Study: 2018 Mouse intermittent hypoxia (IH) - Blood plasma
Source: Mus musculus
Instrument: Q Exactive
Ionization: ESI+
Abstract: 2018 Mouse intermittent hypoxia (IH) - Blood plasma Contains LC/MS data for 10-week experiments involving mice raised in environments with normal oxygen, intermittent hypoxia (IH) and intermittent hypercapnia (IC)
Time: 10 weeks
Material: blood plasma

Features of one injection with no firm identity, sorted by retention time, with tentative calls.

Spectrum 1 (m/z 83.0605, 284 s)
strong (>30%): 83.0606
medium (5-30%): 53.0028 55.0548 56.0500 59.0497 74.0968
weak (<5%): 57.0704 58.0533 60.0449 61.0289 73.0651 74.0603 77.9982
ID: Likely formula C4H6N2 ([M+H]+, ion C4H7N2+).

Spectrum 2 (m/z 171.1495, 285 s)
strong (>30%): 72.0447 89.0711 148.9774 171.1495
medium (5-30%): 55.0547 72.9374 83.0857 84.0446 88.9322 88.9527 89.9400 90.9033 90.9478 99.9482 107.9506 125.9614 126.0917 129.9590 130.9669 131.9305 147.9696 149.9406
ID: Likely formula C9H18N2O ([M+H]+, ion C9H19N2O+).

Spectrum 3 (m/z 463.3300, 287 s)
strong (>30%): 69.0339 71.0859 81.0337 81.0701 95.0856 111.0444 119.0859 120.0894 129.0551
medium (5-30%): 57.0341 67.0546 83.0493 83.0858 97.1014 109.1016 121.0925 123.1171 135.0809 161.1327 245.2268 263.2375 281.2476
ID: By mass alone: 161.1327 C12H17+, 135.0809 C9H11O+, 129.0551 C6H9O3+, 123.1171 C9H15+, 119.0859 C9H11+, 111.0444 C6H7O2+, 109.1016 C8H13+, 97.1014 C7H13+, 95.0856 C7H11+, 83.0858 C6H11+, 83.0493 C5H7O+, 81.0701 C6H9+, 81.0337 C5H5O+, 71.0859 C5H11+, 69.0339 C4H5O+, 67.0546 C5H7+, 57.0341 C3H5O+.

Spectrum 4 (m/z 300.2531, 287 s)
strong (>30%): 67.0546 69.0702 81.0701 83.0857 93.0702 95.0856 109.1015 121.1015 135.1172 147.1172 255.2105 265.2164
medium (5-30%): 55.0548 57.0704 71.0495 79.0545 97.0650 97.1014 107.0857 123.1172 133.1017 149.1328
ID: Likely formula C17H30O3 ([M+NH4]+, ion C17H34NO3+).
Peaks: 265.2164 C17H29O2+ loss of H2O + NH3 | 149.1328 C11H17+ loss of C6H17NO3 | 147.1172 C11H15+ loss of C6H19NO3 | 135.1172 C10H15+ loss of C7H19NO3 | 133.1017 C10H13+ loss of C7H21NO3 | 123.1172 C9H15+ loss of C8H19NO3 | 121.1015 C9H13+ loss of C8H21NO3 | 109.1015 C8H13+ loss of C9H21NO3 | 107.0857 C8H11+ loss of C9H23NO3 | 97.1014 C7H13+ | 97.0650 C6H9O+ | 95.0856 C7H11+ | 93.0702 C7H9+ | 83.0857 C6H11+ | 81.0701 C6H9+ | 79.0545 C6H7+ | 71.0495 C4H7O+ | 69.0702 C5H9+ | 67.0546 C5H7+ | 57.0704 C4H9+ | 55.0548 C4H7+

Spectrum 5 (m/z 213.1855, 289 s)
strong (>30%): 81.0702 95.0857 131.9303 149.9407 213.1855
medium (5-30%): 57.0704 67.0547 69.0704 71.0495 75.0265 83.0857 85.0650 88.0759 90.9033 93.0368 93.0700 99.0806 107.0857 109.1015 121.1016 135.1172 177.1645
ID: Likely formula C13H24O2 ([M+H]+, ion C13H25O2+).
Peaks: 213.1855 precursor | 177.1645 C13H21+ loss of 2 H2O | 135.1172 C10H15+ loss of C3H10O2 | 109.1015 C8H13+ loss of C5H12O2 | 107.0857 C8H11+ loss of C5H14O2 | 99.0806 C6H11O+ loss of C7H14O | 95.0857 C7H11+ loss of C6H14O2 | 93.0700 C7H9+ loss of C6H16O2 | 85.0650 C5H9O+ loss of C8H16O | 83.0857 C6H11+ loss of C7H14O2 | 81.0702 C6H9+ loss of C7H16O2 | 71.0495 C4H7O+ loss of C9H18O | 69.0704 C5H9+ loss of C8H16O2 | 67.0547 C5H7+ loss of C8H18O2 | 57.0704 C4H9+ loss of C9H16O2

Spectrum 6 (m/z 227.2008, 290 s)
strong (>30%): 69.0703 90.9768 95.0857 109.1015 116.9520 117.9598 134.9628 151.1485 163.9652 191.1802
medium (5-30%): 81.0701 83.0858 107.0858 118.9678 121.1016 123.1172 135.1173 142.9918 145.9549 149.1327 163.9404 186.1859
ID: Likely formula C14H26O2 ([M+H]+, ion C14H27O2+). Some main peaks are unassigned, so the spectrum may be mixed.

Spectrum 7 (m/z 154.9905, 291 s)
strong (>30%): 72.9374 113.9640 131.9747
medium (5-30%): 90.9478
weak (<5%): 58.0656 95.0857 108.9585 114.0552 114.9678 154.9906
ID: Reads as inorganic or metal-containing ion.

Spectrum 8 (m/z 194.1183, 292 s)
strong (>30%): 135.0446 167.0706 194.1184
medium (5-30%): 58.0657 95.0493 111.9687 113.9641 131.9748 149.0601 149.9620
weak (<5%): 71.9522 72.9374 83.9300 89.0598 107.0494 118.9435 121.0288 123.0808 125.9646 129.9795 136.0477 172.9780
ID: Likely formula C11H15NO2 ([M+H]+, ion C11H16NO2+).
Peaks: 194.1184 precursor | 149.0601 C9H9O2+ loss of C2H7N | 135.0446 C8H7O2+ loss of C3H9N | 123.0808 C8H11O+ loss of C3H5NO | 121.0288 C7H5O2+ loss of C4H11N | 107.0494 C7H7O+ loss of C4H9NO | 95.0493 C6H7O+ loss of C5H9NO | 58.0657 C3H8N+ loss of C8H8O2

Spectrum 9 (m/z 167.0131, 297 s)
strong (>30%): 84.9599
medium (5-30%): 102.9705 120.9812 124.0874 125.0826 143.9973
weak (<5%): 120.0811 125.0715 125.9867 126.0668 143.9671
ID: Reads as inorganic or metal-containing ion.

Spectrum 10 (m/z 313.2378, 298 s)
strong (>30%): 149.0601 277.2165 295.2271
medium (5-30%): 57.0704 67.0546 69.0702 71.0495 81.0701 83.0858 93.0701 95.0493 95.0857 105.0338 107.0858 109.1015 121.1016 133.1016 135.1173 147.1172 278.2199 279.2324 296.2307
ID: A weak lead: FA 18:2;O2, C18H32O4, [M+H]+.
Peaks: 295.2271 C18H31O3+ loss of H2O | 277.2165 C18H29O2+ loss of 2 H2O | 149.0601 C9H9O2+ loss of C9H24O2 | 147.1172 C11H15+ loss of C7H18O4 | 135.1173 C10H15+ loss of C8H18O4 | 133.1016 C10H13+ loss of C8H20O4 | 121.1016 C9H13+ loss of C9H20O4 | 109.1015 C8H13+ | 107.0858 C8H11+ | 105.0338 C7H5O+ | 95.0857 C7H11+ | 95.0493 C6H7O+ | 93.0701 C7H9+ | 83.0858 C6H11+ | 81.0701 C6H9+ | 71.0495 C4H7O+ | 69.0702 C5H9+ | 67.0546 C5H7+ | 57.0704 C4H9+

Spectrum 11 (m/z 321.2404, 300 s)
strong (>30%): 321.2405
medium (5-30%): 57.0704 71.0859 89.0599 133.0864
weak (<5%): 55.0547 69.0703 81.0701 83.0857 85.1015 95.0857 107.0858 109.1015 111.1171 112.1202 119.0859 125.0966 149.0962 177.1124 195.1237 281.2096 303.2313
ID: Likely formula C18H34O3 ([M+Na]+, ion C18H34NaO3+). A better scan would help confirm this.
Peaks: 321.2405 precursor | 281.2096 C15H30NaO3+ loss of C3H4 | 149.0962 C10H13O+ loss of C8H21NaO2 | 125.0966 C8H13O+ loss of C10H21NaO2 | 119.0859 C9H11+ | 111.1171 C8H15+ | 109.1015 C8H13+ | 107.0858 C8H11+ | 95.0857 C7H11+ | 85.1015 C6H13+ | 83.0857 C6H11+ | 81.0701 C6H9+ | 71.0859 C5H11+ | 69.0703 C5H9+ | 57.0704 C4H9+ | 55.0547 C4H7+

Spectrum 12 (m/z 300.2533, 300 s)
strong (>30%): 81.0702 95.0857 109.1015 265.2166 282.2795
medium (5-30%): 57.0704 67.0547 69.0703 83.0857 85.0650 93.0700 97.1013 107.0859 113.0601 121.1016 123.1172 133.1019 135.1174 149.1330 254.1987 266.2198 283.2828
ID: Tentative composition C17H34NO3+.
Peaks: 265.2166 C17H29O2+ loss of H2O + NH3 | 149.1330 C11H17+ loss of C6H17NO3 | 135.1174 C10H15+ loss of C7H19NO3 | 133.1019 C10H13+ loss of C7H21NO3 | 123.1172 C9H15+ loss of C8H19NO3 | 121.1016 C9H13+ loss of C8H21NO3 | 113.0601 C6H9O2+ loss of C11H25NO | 109.1015 C8H13+ loss of C9H21NO3 | 107.0859 C8H11+ loss of C9H23NO3 | 97.1013 C7H13+ | 95.0857 C7H11+ | 93.0700 C7H9+ | 85.0650 C5H9O+ | 83.0857 C6H11+ | 81.0702 C6H9+ | 69.0703 C5H9+ | 67.0547 C5H7+ | 57.0704 C4H9+

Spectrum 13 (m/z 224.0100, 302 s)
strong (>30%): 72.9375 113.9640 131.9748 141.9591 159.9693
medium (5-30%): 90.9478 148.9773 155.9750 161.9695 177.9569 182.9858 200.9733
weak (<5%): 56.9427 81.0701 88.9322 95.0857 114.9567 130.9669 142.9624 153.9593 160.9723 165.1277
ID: Reads as inorganic or metal-containing ion.

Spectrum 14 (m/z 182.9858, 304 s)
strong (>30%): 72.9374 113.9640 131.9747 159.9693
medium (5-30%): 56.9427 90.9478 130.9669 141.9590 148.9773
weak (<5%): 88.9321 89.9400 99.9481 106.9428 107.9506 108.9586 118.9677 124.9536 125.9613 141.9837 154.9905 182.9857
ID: Reads as inorganic or metal-containing ion.

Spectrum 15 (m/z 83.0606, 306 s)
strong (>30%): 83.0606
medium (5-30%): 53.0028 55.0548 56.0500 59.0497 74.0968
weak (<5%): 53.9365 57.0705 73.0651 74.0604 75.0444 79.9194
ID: Composition C4H7N2+; not identified further. May be an in-source fragment.

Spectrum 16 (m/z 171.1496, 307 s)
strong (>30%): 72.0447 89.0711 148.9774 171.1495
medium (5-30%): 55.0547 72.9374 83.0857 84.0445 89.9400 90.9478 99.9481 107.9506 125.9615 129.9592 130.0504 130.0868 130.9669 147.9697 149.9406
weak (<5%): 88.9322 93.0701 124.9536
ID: Tentatively 3-Cyclohexyl-1,1-dimethylurea, CN(C)C(=O)NC1CCCCC1 (C9H18N2O, [M+H]+).

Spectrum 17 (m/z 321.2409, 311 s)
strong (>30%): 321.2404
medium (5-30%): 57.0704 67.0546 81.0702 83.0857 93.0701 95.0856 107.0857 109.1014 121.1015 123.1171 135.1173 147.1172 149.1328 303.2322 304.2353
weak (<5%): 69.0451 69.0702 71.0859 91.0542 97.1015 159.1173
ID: By mass alone: 149.1328 C11H17+, 147.1172 C11H15+, 123.1171 C9H15+, 121.1015 C9H13+, 109.1014 C8H13+, 107.0857 C8H11+, 97.1015 C7H13+, 95.0856 C7H11+, 93.0701 C7H9+, 91.0542 C7H7+, 83.0857 C6H11+, 81.0702 C6H9+, 71.0859 C5H11+, 69.0702 C5H9+, 69.0451 C3H5N2+, 67.0546 C5H7+, 57.0704 C4H9+. Often a marker: 91.0542 (benzyl or tropylium); isomers are possible.

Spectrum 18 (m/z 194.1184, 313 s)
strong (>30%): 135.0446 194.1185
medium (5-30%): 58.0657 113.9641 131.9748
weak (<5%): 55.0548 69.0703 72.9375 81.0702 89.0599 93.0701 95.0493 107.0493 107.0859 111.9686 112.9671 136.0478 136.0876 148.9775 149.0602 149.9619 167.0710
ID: Tentatively (4-carboxyphenyl)methyl-trimethylazanium, C[N+](C)(C)Cc1ccc(C(=O)O)cc1 (C11H16NO2, [M]+).
Structure candidates for C11H16NO2 [M]+, most likely first: (4-carboxyphenyl)methyl-trimethylazanium, C[N+](C)(C)Cc1ccc(C(=O)O)cc1: 57% | something else: 43%
Peaks: 194.1185 precursor | 149.0602 C9H9O2+ loss of C2H7N | 135.0446 C8H7O2+ loss of C3H9N | 107.0493 C7H7O+ loss of C4H9NO | 95.0493 C6H7O+ loss of C5H9NO | 58.0657 C3H8N+ loss of C8H8O2

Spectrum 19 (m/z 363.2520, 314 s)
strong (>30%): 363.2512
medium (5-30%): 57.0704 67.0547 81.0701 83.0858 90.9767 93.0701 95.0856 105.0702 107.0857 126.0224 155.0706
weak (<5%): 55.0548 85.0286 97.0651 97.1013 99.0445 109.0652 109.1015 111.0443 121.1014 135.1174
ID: Tentative composition C20H36NaO4+. Another ion of the same compound would help confirm this.
Peaks: 363.2512 precursor | 155.0706 C8H11O3+ | 135.1174 C10H15+ | 121.1014 C9H13+ | 111.0443 C6H7O2+ | 109.1015 C8H13+ | 109.0652 C7H9O+ | 107.0857 C8H11+ | 105.0702 C8H9+ | 99.0445 C5H7O2+ | 97.1013 C7H13+ | 97.0651 C6H9O+ | 95.0856 C7H11+ | 93.0701 C7H9+ | 85.0286 C4H5O2+ | 83.0858 C6H11+ | 81.0701 C6H9+ | 67.0547 C5H7+ | 57.0704 C4H9+ | 55.0548 C4H7+

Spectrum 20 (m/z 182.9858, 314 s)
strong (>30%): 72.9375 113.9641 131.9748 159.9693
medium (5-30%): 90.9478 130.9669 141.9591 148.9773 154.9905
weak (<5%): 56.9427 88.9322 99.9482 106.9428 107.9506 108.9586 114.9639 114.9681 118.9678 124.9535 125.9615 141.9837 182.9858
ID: Reads as inorganic or metal-containing ion.

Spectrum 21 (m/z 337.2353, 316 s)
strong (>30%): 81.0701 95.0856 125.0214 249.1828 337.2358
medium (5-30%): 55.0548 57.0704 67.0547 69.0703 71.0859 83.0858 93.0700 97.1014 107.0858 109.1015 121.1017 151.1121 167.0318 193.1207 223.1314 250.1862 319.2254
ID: Likely formula C18H34O4 ([M+Na]+, ion C18H34NaO4+).
Peaks: 337.2358 precursor | 319.2254 C18H32NaO3+ loss of H2O | 249.1828 C14H26NaO2+ loss of C4H8O2 | 223.1314 C11H20NaO3+ loss of C7H14O | 193.1207 C10H18NaO2+ loss of C8H16O2 | 167.0318 C6H8NaO4+ loss of C12H26 | 151.1121 C10H15O+ loss of C8H19NaO3 | 125.0214 C4H6NaO3+ | 121.1017 C9H13+ | 109.1015 C8H13+ | 107.0858 C8H11+ | 97.1014 C7H13+ | 95.0856 C7H11+ | 93.0700 C7H9+ | 83.0858 C6H11+ | 81.0701 C6H9+ | 71.0859 C5H11+ | 69.0703 C5H9+ | 67.0547 C5H7+ | 57.0704 C4H9+ | 55.0548 C4H7+

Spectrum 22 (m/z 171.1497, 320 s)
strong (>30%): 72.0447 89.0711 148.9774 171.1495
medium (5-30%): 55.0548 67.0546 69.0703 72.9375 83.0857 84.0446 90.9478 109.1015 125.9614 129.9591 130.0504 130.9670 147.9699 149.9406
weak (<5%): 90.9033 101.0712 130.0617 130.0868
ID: Tentatively 3-Cyclohexyl-1,1-dimethylurea, CN(C)C(=O)NC1CCCCC1 (C9H18N2O, [M+H]+).
Structure candidates for C9H18N2O [M+H]+, most likely first: 3-Cyclohexyl-1,1-dimethylurea, CN(C)C(=O)NC1CCCCC1: 55% | something else: 45%
Peaks: 171.1495 precursor | 109.1015 C8H13+ loss of CH6N2O | 101.0712 C4H9N2O+ loss of C5H10 | 89.0711 C3H9N2O+ loss of C6H10 | 84.0446 C4H6NO+ loss of C5H13N | 83.0857 C6H11+ loss of C3H8N2O | 72.0447 C3H6NO+ loss of C6H13N | 69.0703 C5H9+ loss of C4H10N2O | 67.0546 C5H7+ loss of C4H12N2O | 55.0548 C4H7+ loss of C5H12N2O
